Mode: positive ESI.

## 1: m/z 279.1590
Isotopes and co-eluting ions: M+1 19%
+++ >20%: [149.0233 [C8H5O3+]]
ID: Ion C16H23O4+, likely [M+H]+ of C16H22O4; structure open. Likely class: Benzene and substituted derivatives. Confidence 0.77. Eluted at 6.6 min. CE 30.
Candidates for C16H22O4 [M+H]+, with the chance of each: Dibutyl phthalate, CCCCOC(=O)c1ccccc1C(=O)OCCCC (44%) | Diisobutyl phthalate, CC(C)COC(=O)c1ccccc1C(=O)OCC(C)C (11%) | Octyl hydrogen phthalate, CCCCCCCCOC(=O)c1ccccc1C(=O)O (7%) | none of these (38%)

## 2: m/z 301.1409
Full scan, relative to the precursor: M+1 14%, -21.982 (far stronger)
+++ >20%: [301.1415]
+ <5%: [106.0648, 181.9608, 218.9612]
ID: Ion formula C16H22NaO4+; adduct and structure open. Another ion of the same compound would help confirm this. Eluted at 6.6 min. CE 30.

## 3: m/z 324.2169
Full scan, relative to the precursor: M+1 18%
+++ >20%: [149.0234 [C8H5O3+], 212.7592]
++ 5-20%: [205.0865]
ID: Ion C18H30NO4+, likely [M+NH4]+ of C18H26O4; structure open. Likely class: Benzene and substituted derivatives. Confidence 0.95. Eluted at 6.6 min. CE 30.
Candidates for C18H26O4 [M+NH4]+, with the chance of each: 1-O-butyl 2-O-hexyl benzene-1,2-dicarboxylate, CCCCCCOC(=O)c1ccccc1C(=O)OCCCC (13%) | none of these (87%)

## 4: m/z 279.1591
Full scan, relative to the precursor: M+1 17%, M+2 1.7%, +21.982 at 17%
+++ >20%: [149.0233 [C8H5O3+]]
ID: [M+H]+ of C16H22O4; a weak lead is Dibutyl phthalate, CCCCOC(=O)c1ccccc1C(=O)OCCCC or something close to it. Likely class: Benzene and substituted derivatives. Confidence 0.62. Eluted at 6.6 min. CE 30.
Candidates for C16H22O4 [M+H]+, with the chance of each: Dibutyl phthalate, CCCCOC(=O)c1ccccc1C(=O)OCCCC (44%) | Diisobutyl phthalate, CC(C)COC(=O)c1ccccc1C(=O)OCC(C)C (6%) | Octyl hydrogen phthalate, CCCCCCCCOC(=O)c1ccccc1C(=O)O (5%) | none of these (45%)

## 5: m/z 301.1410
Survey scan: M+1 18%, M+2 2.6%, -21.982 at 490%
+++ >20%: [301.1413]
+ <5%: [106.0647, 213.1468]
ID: Ion formula C16H22NaO4+; adduct and structure open. Another ion of the same compound would help confirm this. Eluted at 6.6 min. CE 30.

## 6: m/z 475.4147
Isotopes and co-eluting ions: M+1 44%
+++ >20%: [107.0490 [C7H7O+], 149.0596 [C9H9O2+]]
++ 5-20%: [163.1116 [C11H15O+], 167.0702 [C9H11O3+]]
ID: Likely octadecyl 3-(3-tert-butyl-4-hydroxyphenyl)propanoate, CCCCCCCCCCCCCCCCCCOC(=O)CCc1ccc(O)c(C(C)(C)C)c1 or a close isomer (C31H54O3, [M+H]+). Likely class: Fatty Acyls. Confidence 0.71. Eluted at 6.6 min. CE 30.
Candidates for C31H54O3 [M+H]+, with the chance of each: octadecyl 3-(3-tert-butyl-4-hydroxyphenyl)propanoate, CCCCCCCCCCCCCCCCCCOC(=O)CCc1ccc(O)c(C(C)(C)C)c1 (71%) | tetradecyl 3-(3,5-ditert-butyl-4-hydroxyphenyl)propanoate, CCCCCCCCCCCCCCOC(=O)CCc1cc(C(C)(C)C)c(O)c(C(C)(C)C)c1 (4%) | none of these (25%)

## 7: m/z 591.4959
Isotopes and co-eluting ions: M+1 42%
+++ >20%: [591.4952 [C35H68NaO5+ (precursor)]]
+ <5%: [147.8664, 147.8812, 214.1864, 313.2739 [C19H37O3+], 335.2548 [C19H36NaO3+]]
ID: Ion C35H68NaO5+, likely [M+Na]+ of C35H68O5; structure open. Likely class: Glycerolipids. Confidence 0.94. Eluted at 6.7 min. CE 30.

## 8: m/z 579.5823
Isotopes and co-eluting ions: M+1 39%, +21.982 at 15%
+++ >20%: [295.3108 [C19H39N2+], 296.2946 [C19H38NO+], 309.3261 [C20H41N2+], 310.3101 [C20H40NO+], 313.3209 [C19H41N2O+], 327.3363 [C20H43N2O+], 579.5858 [C37H75N2O2+ (precursor)]]
++ 5-20%: [324.3256 [C21H42NO+]]
+ <5%: [282.2787 [C18H36NO+]]
ID: Likely N-[2-(heptadecanoylamino)ethyl]octadecanamide, CCCCCCCCCCCCCCCCCC(=O)NCCNC(=O)CCCCCCCCCCCCCCCC or a close isomer (C37H74N2O2, [M+H]+). Likely class: Fatty Acyls. Confidence 0.74. Eluted at 6.7 min. CE 30.
Candidates for C37H74N2O2 [M+H]+, with the chance of each: N-[2-(heptadecanoylamino)ethyl]octadecanamide, CCCCCCCCCCCCCCCCCC(=O)NCCNC(=O)CCCCCCCCCCCCCCCC (74%) | none of these (26%)

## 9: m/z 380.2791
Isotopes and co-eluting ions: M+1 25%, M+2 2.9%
+++ >20%: [102.1277 [C6H16N+]]
++ 5-20%: [85.1012 [C6H13+]]
ID: Best ion formula, uncertain: C22H38NO4+. Confidence 0.82. Eluted at 6.8 min. CE 30.

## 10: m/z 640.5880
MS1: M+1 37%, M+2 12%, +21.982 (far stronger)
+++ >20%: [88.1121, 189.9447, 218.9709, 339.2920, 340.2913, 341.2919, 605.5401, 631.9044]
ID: Ion formula C39H78NO5+; adduct and structure open. Some main peaks are unassigned, so the spectrum may be mixed. Eluted at 6.8 min. CE 30.

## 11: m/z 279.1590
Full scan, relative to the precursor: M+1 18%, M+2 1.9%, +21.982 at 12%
+++ >20%: [149.0232 [C8H5O3+]]
ID: Ion C16H23O4+, likely [M+H]+ of C16H22O4; structure open. Likely class: Benzene and substituted derivatives. Confidence 0.77. Eluted at 6.8 min. CE 30.
Candidates for C16H22O4 [M+H]+, with the chance of each: Dibutyl phthalate, CCCCOC(=O)c1ccccc1C(=O)OCCCC (44%) | Diisobutyl phthalate, CC(C)COC(=O)c1ccccc1C(=O)OCC(C)C (9%) | Octyl hydrogen phthalate, CCCCCCCCOC(=O)c1ccccc1C(=O)O (7%) | none of these (40%)

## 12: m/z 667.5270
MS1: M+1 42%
+++ >20%: [667.5267 [C41H72NaO5+ (precursor)]]
+ <5%: [166.8732, 216.7593, 327.2300 [C20H32NaO2+], 341.3048 [C21H41O3+], 383.2555 [C23H36NaO3+]]
ID: Best ion formula, uncertain: C41H72NaO5+. Likely class: Glycerolipids. Confidence 0.62. Eluted at 6.8 min. CE 30.

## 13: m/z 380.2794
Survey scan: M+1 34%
+++ >20%: [102.1277 [C6H16N+]]
++ 5-20%: [85.1011 [C6H13+]]
ID: Best ion formula, uncertain: C22H38NO4+. Confidence 0.82. Eluted at 6.8 min. CE 30.

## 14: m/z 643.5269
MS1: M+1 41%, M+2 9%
+++ >20%: [643.5253 [C39H72NaO5+ (precursor)]]
+ <5%: [160.8735, 160.8891, 339.2897 [C21H39O3+], 361.2706 [C21H38NaO3+]]
ID: Ion C39H72NaO5+, likely [M+Na]+ of C39H72O5; structure open. Likely class: Glycerolipids. Confidence 0.99. Eluted at 6.9 min. CE 30.

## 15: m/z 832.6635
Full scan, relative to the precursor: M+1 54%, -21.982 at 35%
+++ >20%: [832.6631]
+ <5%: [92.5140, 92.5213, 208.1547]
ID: Ion formula C48H91NNaO8+; adduct and structure open. Another ion of the same compound would help confirm this. Eluted at 6.9 min. CE 30.

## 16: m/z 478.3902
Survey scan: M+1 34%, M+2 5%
+++ >20%: [88.1120 [C5H14N+]]
ID: Ion formula C29H52NO4+; adduct and structure open. Likely class: Steroids and steroid derivatives. A better scan would help confirm this. Confidence 0.91. Eluted at 6.9 min. CE 30.

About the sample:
Organism: Homo sapiens
Acquired on: Thermo Q Exactive HF hybrid Orbitrap
Genotype: HADHA knockout
Mass range: lowmz
Treatment: fatty acid supplementation
Time: 6 days
Method: reversed phase C18, positive mode
Material: iPSC-derived cardiomyocytes
Title: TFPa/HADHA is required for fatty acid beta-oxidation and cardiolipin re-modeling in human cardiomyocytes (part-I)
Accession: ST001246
